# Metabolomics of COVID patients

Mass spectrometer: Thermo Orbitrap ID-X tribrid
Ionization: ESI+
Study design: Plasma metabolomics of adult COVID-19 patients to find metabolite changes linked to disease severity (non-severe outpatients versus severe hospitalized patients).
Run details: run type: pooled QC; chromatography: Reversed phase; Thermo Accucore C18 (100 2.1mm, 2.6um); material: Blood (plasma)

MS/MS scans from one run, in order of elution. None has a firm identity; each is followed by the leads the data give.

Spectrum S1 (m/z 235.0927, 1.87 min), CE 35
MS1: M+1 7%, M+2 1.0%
56.0496 0.83 C3H6N+
57.0529 0.15
74.0600 0.09 C3H8NO+
86.0601 0.11 C4H8NO+
88.0394 0.08 C3H6NO2+
91.0544 0.05 C7H7+
102.0549 1.00 C4H8NO2+
103.0583 0.18
104.0592 0.43
120.0191 0.05
131.0854 0.15
132.0655 0.21 C5H10NO3+
134.0697 0.25
143.0811 0.05 C6H11N2O2+ loss of C2H4O4
158.8915 0.05
160.0604 0.12 C6H10NO4+ loss of C2H5NO2
161.0640 0.06
162.0648 0.20
188.2338 0.06
191.0921 0.09
219.0863 0.05
Call: [M+H]+ of C8H14N2O6; best candidate, uncertain: Ethylenediaminetriacetic acid, O=C(O)CNCCN(CC(=O)O)CC(=O)O. Likely class: Carboxylic acids and derivatives.
Possible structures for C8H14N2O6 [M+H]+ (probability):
- Ethylenediaminetriacetic acid, O=C(O)CNCCN(CC(=O)O)CC(=O)O 0.61
- other 0.39

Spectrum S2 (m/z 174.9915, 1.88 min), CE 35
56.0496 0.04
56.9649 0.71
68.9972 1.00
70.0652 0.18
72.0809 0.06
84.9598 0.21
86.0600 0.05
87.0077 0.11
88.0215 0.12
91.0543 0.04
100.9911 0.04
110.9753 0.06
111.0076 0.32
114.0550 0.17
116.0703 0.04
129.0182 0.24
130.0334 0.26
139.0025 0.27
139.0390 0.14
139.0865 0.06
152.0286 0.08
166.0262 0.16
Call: Fragments with one fitting formula: 129.0182 C5H5O4+, 111.0076 C5H3O3+, 87.0077 C3H3O3+.

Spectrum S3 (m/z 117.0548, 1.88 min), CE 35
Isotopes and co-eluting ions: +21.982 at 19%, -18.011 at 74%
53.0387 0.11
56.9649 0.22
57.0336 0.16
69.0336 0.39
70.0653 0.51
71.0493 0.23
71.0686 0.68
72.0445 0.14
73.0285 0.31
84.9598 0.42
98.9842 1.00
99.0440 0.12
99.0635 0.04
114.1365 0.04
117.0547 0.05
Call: Neutral losses: H2O to 99.0440, CH2O2 to 71.0493, C2H4O2 to 57.0336, CH2O2 + H2O to 53.0387. Fragments with one fitting formula: 99.0440 C5H7O2+, 73.0285 C3H5O2+, 72.0445 C3H6NO+, 71.0493 C4H7O+, 69.0336 C4H5O+, 57.0336 C3H5O+, 53.0387 C4H5+.

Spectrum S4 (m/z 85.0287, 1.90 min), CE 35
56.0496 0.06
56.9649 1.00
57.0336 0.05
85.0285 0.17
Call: The ion is C4H5O2+. May be an in-source fragment. Much of the strong signal is not assigned to this ion. The spectrum may be mixed.

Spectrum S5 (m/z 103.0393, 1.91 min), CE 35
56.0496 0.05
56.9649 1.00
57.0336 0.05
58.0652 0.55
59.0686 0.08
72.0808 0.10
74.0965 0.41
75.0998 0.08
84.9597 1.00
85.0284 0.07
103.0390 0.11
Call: Best ion formula, uncertain: C4H7O3+. This spectrum alone may not be enough to confirm it. Much of the strong signal is not assigned to this ion. The spectrum may be mixed.

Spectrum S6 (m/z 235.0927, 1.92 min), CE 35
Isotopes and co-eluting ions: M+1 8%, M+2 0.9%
56.0498 0.89 C3H6N+
57.0532 0.12
60.0447 0.08 C2H6NO+
74.0604 0.12 C3H8NO+
86.0604 0.19 C4H8NO+
88.0396 0.06 C3H6NO2+
91.0545 0.07 C7H7+
102.0553 1.00 C4H8NO2+
103.0586 0.21
104.0596 0.32
114.0554 0.10 C5H8NO2+
131.0860 0.14
132.0660 0.26 C5H10NO3+
133.0694 0.07
134.0705 0.23
135.0664 0.05
160.0608 0.14 C6H10NO4+ loss of C2H5NO2
161.0639 0.05
162.0654 0.23
189.0875 0.07 C7H13N2O4+ loss of CH2O2
191.0920 0.17
219.0873 0.08
Call: [M+H]+ of C8H14N2O6; best candidate, uncertain: Ethylenediaminetriacetic acid, O=C(O)CNCCN(CC(=O)O)CC(=O)O. Likely class: Carboxylic acids and derivatives.
Possible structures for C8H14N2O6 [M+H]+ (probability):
- Ethylenediaminetriacetic acid, O=C(O)CNCCN(CC(=O)O)CC(=O)O 0.61
- other 0.39

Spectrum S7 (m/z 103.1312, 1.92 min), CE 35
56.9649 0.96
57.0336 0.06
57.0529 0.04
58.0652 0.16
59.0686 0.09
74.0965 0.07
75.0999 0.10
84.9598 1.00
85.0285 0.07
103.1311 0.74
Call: The ion is C6H16N+. The selected precursor is its M+1 isotope peak. The spectrum may be mixed.

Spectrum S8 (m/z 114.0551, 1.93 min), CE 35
55.0180 0.05 C3H3O+ loss of C2H5NO
56.0497 0.05 C3H6N+ loss of C2H2O2
58.0288 0.03 C2H4NO+ loss of C3H4O
68.0496 0.70 C4H6N+ loss of CH2O2
69.0701 0.04
70.0653 0.07 C4H8N+ loss of CO2
72.0446 0.08 C3H6NO+ loss of C2H2O
82.0291 0.04 C4H4NO+ loss of CH4O
86.0602 0.13 C4H8NO+ loss of CO
86.0713 0.10
96.0442 0.03 C5H6NO+ loss of H2O
114.0550 1.00 precursor
Call: C5H8NO2+; most likely C5H7NO2 as [M+H]+. No structure assigned. The spectrum may be mixed.

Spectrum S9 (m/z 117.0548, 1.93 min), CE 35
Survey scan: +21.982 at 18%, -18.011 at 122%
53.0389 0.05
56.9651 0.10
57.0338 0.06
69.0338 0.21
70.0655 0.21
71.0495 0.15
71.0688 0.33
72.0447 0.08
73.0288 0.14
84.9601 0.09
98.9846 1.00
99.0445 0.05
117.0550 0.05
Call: Neutral losses: CH2O2 to 71.0495. Fragments with one fitting formula: 99.0445 C5H7O2+, 73.0288 C3H5O2+, 72.0447 C3H6NO+, 71.0495 C4H7O+, 69.0338 C4H5O+, 57.0338 C3H5O+, 53.0389 C4H5+.

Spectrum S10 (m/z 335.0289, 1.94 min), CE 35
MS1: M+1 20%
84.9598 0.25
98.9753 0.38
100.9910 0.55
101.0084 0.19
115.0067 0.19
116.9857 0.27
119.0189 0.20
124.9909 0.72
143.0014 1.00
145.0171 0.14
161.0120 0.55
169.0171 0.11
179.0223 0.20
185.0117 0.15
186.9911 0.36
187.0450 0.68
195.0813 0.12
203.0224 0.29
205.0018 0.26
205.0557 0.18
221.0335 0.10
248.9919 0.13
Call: Unknown.

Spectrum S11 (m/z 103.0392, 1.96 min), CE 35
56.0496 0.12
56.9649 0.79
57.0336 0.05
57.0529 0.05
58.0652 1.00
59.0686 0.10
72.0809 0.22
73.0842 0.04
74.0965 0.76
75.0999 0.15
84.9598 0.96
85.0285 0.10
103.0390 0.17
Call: Best ion formula, uncertain: C4H7O3+. This spectrum alone may not be enough to confirm it. The spectrum may be mixed.

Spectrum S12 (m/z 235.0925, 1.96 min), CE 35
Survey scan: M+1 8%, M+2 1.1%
56.0496 0.72 C3H6N+
57.0529 0.09
60.0445 0.04 C2H6NO+
74.0602 0.07 C3H8NO+
86.0601 0.13 C4H8NO+
88.0396 0.05 C3H6NO2+
90.0437 0.04
91.0543 0.09 C7H7+
102.0550 1.00 C4H8NO2+
103.0583 0.23
104.0592 0.39
114.0550 0.07 C5H8NO2+
131.0855 0.13
132.0655 0.26 C5H10NO3+
133.0687 0.06
134.0697 0.20
160.0605 0.10 C6H10NO4+ loss of C2H5NO2
161.0638 0.04
162.0649 0.24
191.0912 0.12
219.0864 0.06
Call: [M+H]+ of C8H14N2O6; best candidate, uncertain: Ethylenediaminetriacetic acid, O=C(O)CNCCN(CC(=O)O)CC(=O)O. Likely class: Carboxylic acids and derivatives.
Possible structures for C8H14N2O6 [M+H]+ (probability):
- Ethylenediaminetriacetic acid, O=C(O)CNCCN(CC(=O)O)CC(=O)O 0.61
- other 0.39

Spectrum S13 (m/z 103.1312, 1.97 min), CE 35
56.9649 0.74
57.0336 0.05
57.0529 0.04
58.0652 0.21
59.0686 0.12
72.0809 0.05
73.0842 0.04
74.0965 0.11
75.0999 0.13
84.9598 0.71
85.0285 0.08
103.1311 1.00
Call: The ion is C6H16N+. The selected precursor is its M+1 isotope peak.

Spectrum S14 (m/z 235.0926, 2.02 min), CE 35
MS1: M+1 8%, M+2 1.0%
56.0496 0.81 C3H6N+
57.0529 0.17
74.0603 0.07 C3H8NO+
86.0601 0.14 C4H8NO+
87.0635 0.05
88.0394 0.04 C3H6NO2+
91.0543 0.07 C7H7+
102.0550 1.00 C4H8NO2+
103.0583 0.20
104.0592 0.39
114.0550 0.08 C5H8NO2+
131.0856 0.10
132.0655 0.22 C5H10NO3+
133.0692 0.05
134.0697 0.19
146.0599 0.16
160.0602 0.11 C6H10NO4+ loss of C2H5NO2
162.0648 0.21
189.0868 0.06 C7H13N2O4+ loss of CH2O2
191.0913 0.15
219.0857 0.06
Call: [M+H]+ of C8H14N2O6; best candidate, uncertain: Ethylenediaminetriacetic acid, O=C(O)CNCCN(CC(=O)O)CC(=O)O. Likely class: Carboxylic acids and derivatives.
Possible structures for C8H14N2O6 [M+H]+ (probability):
- Ethylenediaminetriacetic acid, O=C(O)CNCCN(CC(=O)O)CC(=O)O 0.61
- other 0.39

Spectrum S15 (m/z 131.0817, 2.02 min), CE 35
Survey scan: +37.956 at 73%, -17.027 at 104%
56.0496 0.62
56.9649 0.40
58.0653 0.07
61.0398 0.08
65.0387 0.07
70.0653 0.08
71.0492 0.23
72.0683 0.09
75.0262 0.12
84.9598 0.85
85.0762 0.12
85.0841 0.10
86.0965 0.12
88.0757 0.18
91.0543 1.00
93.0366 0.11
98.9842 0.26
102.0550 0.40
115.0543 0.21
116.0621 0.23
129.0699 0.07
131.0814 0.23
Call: C5H11N2O2+; most likely C5H10N2O2 as [M+H]+. No structure assigned. Much of the strong signal is not assigned to this ion.
